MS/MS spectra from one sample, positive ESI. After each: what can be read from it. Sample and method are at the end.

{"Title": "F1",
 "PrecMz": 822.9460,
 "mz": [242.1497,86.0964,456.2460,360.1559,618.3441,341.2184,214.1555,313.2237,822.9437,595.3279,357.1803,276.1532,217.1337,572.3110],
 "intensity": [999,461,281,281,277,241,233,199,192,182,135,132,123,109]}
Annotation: Fragments with one fitting formula: 86.0964 C5H12N+. Often a marker: 86.0964 (leucine or isoleucine immonium); isomers are possible. Retention 273 s.

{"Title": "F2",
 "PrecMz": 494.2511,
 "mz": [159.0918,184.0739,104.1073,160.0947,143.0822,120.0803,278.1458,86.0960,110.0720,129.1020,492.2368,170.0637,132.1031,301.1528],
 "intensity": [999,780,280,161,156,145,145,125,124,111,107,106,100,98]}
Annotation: Fragments with one fitting formula: 159.0918 C10H11N2+, 143.0822 C6H11N2O2+, 132.1031 C6H14NO2+, 104.1073 C5H14NO+, 86.0960 C5H12N+. Often a marker: 159.0918 (tryptophan immonium), 104.1073 (choline); isomers are possible. Retention 275 s.

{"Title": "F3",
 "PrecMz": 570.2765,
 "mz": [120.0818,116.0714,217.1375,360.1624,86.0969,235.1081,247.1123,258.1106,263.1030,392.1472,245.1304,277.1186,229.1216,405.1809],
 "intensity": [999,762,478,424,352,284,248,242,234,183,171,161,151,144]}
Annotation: Fragments with one fitting formula: 120.0818 C8H10N+, 116.0714 C5H10NO2+, 86.0969 C5H12N+. Often a marker: 120.0818 (phenylalanine immonium); isomers are possible. Retention 282 s.

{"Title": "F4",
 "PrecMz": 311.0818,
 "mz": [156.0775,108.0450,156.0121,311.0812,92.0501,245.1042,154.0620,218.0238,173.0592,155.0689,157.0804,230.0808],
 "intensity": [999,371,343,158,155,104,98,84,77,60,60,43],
 "annotation": ["C6H10N3O2+ (piece *Nc1cc(OC)nc(OC)n1)","C6H6NO+","C6H6NO2S+ (piece *S(=O)(=O)c1ccc(N)cc1)","C12H15N4O4S+ (precursor)","C6H6N+ (piece *c1ccc(N)cc1)","C12H13N4O2+ (loss of H2O2S)","C6H8N3O2+ (piece *Nc1cc(OC)nc(OC)n1)","C6H8N3O4S+ (piece *S(=O)(=O)Nc1cc(OC)nc(OC)n1)","","","",""]}
Annotation: Likely Sulfadimethoxine, COc1cc(NS(=O)(=O)c2ccc(N)cc2)nc(OC)n1 (C12H14N4O4S, [M+H]+). Likely class: Benzene and substituted derivatives. Retention 283 s.
Ranked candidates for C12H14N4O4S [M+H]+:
  Sulfadimethoxine, COc1cc(NS(=O)(=O)c2ccc(N)cc2)nc(OC)n1: 0.79
  sulphamoprine, COc1cc(OC)nc(NS(=O)(=O)c2ccc(N)cc2)n1: 0.09
  Sulfadoxine, COc1ncnc(NS(=O)(=O)c2ccc(N)cc2)c1OC: 0.05
  none of these: 0.07

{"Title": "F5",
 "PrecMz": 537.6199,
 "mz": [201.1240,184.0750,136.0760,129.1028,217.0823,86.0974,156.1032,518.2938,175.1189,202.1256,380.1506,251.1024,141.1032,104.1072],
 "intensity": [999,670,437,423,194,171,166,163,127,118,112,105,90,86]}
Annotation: Fragments with one fitting formula: 156.1032 C8H14NO2+, 141.1032 C7H13N2O+, 104.1072 C5H14NO+, 86.0974 C5H12N+. Retention 287 s.

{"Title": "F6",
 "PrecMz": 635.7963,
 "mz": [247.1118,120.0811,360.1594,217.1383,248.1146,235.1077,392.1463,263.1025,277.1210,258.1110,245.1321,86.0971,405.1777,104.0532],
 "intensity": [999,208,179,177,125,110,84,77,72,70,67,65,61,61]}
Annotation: Fragments with one fitting formula: 120.0811 C8H10N+, 86.0971 C5H12N+. Often a marker: 120.0811 (phenylalanine immonium); isomers are possible. Retention 288 s.

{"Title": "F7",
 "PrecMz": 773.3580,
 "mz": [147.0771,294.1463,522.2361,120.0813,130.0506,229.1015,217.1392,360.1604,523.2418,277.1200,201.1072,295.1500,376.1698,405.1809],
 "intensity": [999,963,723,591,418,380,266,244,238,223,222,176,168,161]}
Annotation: Fragments with one fitting formula: 147.0771 C5H11N2O3+, 130.0506 C5H8NO3+, 120.0813 C8H10N+. Often a marker: 120.0813 (phenylalanine immonium); isomers are possible. Retention 294 s.

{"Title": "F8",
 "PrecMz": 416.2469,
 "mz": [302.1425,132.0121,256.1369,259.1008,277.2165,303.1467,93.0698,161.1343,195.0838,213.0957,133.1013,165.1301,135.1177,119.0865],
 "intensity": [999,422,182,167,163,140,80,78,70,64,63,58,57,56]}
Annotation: Formula candidates: C21H38NO5S+ (77% of fragment height). Fragments with one fitting formula: 135.1177 C10H15+, 133.1013 C10H13+, 119.0865 C9H11+, 93.0698 C7H9+. Retention 298 s.

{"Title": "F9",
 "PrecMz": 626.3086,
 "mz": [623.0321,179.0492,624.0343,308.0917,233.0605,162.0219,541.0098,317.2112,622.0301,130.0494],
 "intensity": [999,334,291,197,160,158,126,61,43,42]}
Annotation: Tentative composition C30H48N3O9S+. Some main peaks are unassigned, so the spectrum may be mixed. Retention 301 s.

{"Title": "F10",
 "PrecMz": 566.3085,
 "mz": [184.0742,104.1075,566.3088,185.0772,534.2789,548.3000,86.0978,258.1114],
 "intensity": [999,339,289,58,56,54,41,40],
 "annotation": ["C5H15NO4P+","C5H14NO+","C26H49NO10P+ (precursor)","","","C26H47NO9P+ (loss of H2O)","C5H12N+","C8H21NO6P+"]}
Annotation: Tentative composition C26H49NO10P+. Retention 308 s.

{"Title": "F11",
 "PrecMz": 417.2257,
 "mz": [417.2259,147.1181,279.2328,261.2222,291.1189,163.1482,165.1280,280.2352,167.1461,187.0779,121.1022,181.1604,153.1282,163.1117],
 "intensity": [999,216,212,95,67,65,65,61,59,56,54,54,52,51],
 "annotation": ["C22H34NaO6+ (precursor)","C11H15+","C18H31O2+","C18H29O+","","C12H19+","C11H17O+","","","","C9H13+","C12H21O+","C10H17O+","C11H15O+"]}
Annotation: Tentative composition C22H34NaO6+. A better scan would help confirm this. Retention 309 s.

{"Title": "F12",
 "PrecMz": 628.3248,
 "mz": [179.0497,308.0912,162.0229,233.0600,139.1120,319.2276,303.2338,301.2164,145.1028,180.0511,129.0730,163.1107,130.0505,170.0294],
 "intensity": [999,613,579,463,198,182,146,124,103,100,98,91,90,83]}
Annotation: Fragments with one fitting formula: 145.1028 C11H13+, 130.0505 C5H8NO3+. Retention 311 s.

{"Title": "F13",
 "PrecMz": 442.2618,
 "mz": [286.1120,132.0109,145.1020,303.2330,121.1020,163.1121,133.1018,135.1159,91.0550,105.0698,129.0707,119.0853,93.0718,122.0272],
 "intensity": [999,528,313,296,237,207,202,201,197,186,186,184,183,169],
 "annotation": ["C13H20NO4S+","","C11H13+","C20H31O2+","C9H13+","C11H15O+","C10H13+","","C7H7+","C8H9+","C10H9+","C9H11+","","C3H8NO2S+"]}
Annotation: Tentative composition C23H40NO5S+. Retention 318 s.

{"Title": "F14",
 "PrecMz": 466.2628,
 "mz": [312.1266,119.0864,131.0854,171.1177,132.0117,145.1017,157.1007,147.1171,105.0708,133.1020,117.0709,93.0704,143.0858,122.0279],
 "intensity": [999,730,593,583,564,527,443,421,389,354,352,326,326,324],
 "annotation": ["C15H22NO4S+","C9H11+","C10H11+","C13H15+","C4H6NO2S+","C11H13+","","C11H15+","C8H9+","C10H13+","C9H9+","C7H9+","C11H11+","C3H8NO2S+"]}
Annotation: C25H40NO5S+; most likely C25H39NO5S as [M+H]+. No structure assigned. Retention 319 s.

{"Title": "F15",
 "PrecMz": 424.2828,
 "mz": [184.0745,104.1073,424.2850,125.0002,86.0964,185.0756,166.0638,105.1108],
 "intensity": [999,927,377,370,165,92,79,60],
 "annotation": ["C5H15NO4P+","C5H14NO+","C20H43NO6P+ (precursor)","C2H6O4P+","C5H12N+","","C5H13NO3P+",""]}
Annotation: Tentatively the lipid LPC O-12:1 (C20H42NO6P, [M+H]+). Retention 323 s.

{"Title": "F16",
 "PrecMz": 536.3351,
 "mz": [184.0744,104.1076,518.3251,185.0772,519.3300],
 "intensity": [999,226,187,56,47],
 "annotation": ["C5H15NO4P+","C5H14NO+","C26H49NO7P+ (loss of H2O)","",""]}
Annotation: C26H51NO8P+; most likely C26H50NO8P as [M+H]+. No structure assigned. Likely class: Glycerophospholipids. Retention 325 s.

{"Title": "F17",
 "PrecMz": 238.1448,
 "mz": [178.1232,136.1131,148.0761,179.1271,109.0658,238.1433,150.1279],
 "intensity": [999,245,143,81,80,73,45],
 "annotation": ["C11H16NO+ (loss of C2H4O2)","C9H14N+","C9H10NO+ (loss of C4H10O2)","","C7H9O+","C13H20NO3+ (precursor)","C10H16N+ (loss of C3H4O3)"]}
Annotation: C13H20NO3+; most likely C13H19NO3 as [M+H]+. No structure assigned. Retention 332 s.

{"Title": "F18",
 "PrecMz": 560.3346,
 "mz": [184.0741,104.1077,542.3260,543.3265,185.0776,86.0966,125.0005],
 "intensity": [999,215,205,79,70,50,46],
 "annotation": ["C5H15NO4P+","C5H14NO+","C28H49NO7P+ (loss of H2O)","","","C5H12N+","C2H6O4P+"]}
Annotation: C28H51NO8P+; most likely C28H50NO8P as [M+H]+. No structure assigned. Likely class: Glycerophospholipids. Retention 336 s.

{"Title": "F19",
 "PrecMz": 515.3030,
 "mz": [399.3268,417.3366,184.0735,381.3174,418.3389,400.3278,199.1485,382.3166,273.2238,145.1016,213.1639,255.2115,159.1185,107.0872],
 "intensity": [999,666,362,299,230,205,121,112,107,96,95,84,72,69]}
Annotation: Fragments with one fitting formula: 159.1185 C12H15+, 145.1016 C11H13+. Retention 344 s.

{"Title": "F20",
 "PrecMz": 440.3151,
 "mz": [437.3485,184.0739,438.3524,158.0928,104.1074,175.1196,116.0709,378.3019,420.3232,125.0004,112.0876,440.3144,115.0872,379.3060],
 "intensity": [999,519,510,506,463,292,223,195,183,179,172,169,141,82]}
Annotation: Fragments with one fitting formula: 158.0928 C6H12N3O2+, 116.0709 C5H10NO2+, 115.0872 C5H11N2O+, 104.1074 C5H14NO+. Often a marker: 104.1074 (choline); isomers are possible. Retention 349 s.

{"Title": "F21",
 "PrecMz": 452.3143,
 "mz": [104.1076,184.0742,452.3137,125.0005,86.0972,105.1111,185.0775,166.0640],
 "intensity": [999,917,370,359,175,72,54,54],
 "annotation": ["C5H14NO+","C5H15NO4P+","C22H47NO6P+ (precursor)","C2H6O4P+","C5H12N+","","","C5H13NO3P+"]}
Annotation: Tentatively the lipid LPC O-14:1 (C22H46NO6P, [M+H]+). Retention 352 s.

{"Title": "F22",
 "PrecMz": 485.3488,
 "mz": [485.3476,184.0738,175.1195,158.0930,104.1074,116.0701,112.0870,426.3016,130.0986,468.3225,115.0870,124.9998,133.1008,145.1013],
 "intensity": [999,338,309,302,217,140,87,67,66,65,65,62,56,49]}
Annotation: Precursor loses NH3 to 468.3225. Fragments with one fitting formula: 158.0930 C6H12N3O2+, 145.1013 C11H13+, 116.0701 C5H10NO2+, 115.0870 C5H11N2O+, 112.0870 C5H10N3+, 104.1074 C5H14NO+. Often a marker: 104.1074 (choline); isomers are possible. Retention 353 s.

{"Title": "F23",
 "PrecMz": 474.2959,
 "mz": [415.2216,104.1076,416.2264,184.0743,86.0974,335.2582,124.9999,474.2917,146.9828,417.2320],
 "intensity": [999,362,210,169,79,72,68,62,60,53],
 "annotation": ["C19H37NaO6P+ (loss of C3H9N)","C5H14NO+","","","C5H12N+","","","","C2H5NaO4P+",""]}
Annotation: Probably LPC O-14:1, C22H46NO6P, as [M+Na]+. Retention 354 s.

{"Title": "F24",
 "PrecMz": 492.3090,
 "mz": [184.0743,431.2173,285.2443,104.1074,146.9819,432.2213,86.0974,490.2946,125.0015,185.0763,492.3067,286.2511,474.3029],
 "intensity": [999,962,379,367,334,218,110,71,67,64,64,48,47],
 "annotation": ["C5H15NO4P+","","C17H33O3+","C5H14NO+","","","C5H12N+","","","","C24H47NO7P+ (precursor)","","C24H45NO6P+ (loss of H2O)"]}
Annotation: Tentatively the lipid LPC 16:2 (C24H46NO7P, [M+H]+). Retention 354 s.

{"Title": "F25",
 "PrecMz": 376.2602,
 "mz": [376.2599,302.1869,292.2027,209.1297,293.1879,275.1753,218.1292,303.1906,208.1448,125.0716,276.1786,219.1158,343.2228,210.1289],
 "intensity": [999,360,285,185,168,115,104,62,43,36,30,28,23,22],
 "annotation": ["C21H34N3O3+ (precursor)","C17H24N3O2+ (loss of C4H10O)","C16H26N3O2+ (piece *Nc1cc(NC(=O)C(C)(C)C)cc(NC(=O)C(C)(C)C)c1)","C11H17N2O2+","C16H25N2O3+ (loss of C5H9N)","C16H23N2O2+ (piece *c1cc(NC(=O)C(C)(C)C)cc(NC(=O)C(C)(C)C)c1)","C12H16N3O+","","C11H18N3O+","C6H9N2O+","","","",""]}
Annotation: Likely CC(C)(C)C(=O)Nc1cc(NC(=O)C(C)(C)C)cc(NC(=O)C(C)(C)C)c1 (C21H33N3O3, [M+H]+). Likely class: Benzene and substituted derivatives. Retention 357 s.
Ranked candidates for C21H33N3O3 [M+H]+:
  CC(C)(C)C(=O)Nc1cc(NC(=O)C(C)(C)C)cc(NC(=O)C(C)(C)C)c1: 0.71
  none of these: 0.29

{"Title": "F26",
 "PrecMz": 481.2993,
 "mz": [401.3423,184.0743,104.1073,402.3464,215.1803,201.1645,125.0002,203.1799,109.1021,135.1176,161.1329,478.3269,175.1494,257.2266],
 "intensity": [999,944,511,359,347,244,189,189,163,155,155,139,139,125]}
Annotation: Precursor loses SO3 to 401.3423. Fragments with one fitting formula: 161.1329 C12H17+, 135.1176 C10H15+, 109.1021 C8H13+, 104.1073 C5H14NO+. Often a marker: 104.1073 (choline); isomers are possible. Retention 363 s.

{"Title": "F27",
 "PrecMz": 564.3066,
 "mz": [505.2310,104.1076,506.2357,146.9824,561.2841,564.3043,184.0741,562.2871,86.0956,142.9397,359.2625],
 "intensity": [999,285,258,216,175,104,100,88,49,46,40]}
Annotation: The ion is C28H48NNaO7P+. Retention 364 s.

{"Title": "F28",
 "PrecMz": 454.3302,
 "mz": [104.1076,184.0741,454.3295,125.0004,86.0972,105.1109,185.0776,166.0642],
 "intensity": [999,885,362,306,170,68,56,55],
 "annotation": ["C5H14NO+","C5H15NO4P+","C22H49NO6P+ (precursor)","C2H6O4P+","C5H12N+","","","C5H13NO3P+"]}
Annotation: Probably LPC O-14:0, C22H48NO6P, as [M+H]+. Retention 365 s.

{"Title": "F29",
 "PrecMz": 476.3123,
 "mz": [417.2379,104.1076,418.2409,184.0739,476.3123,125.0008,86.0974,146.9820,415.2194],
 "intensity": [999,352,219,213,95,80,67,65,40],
 "annotation": ["C19H39NaO6P+ (loss of C3H9N)","C5H14NO+","","","C22H48NNaO6P+ (precursor)","","C5H12N+","C2H5NaO4P+",""]}
Annotation: Probably LPC O-14:0, C22H48NO6P, as [M+Na]+. Retention 366 s.

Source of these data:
Organism or sample type: Kyphosus
Acquired on: maXis
Material: gut digesta
Gut section: pyloric caeca
Extract: 50% MeOH/H2O
Method: polar C18, ESI positive, DDA, maXis HD
Data set: Fishgut Samples from Kona June 2019
MassIVE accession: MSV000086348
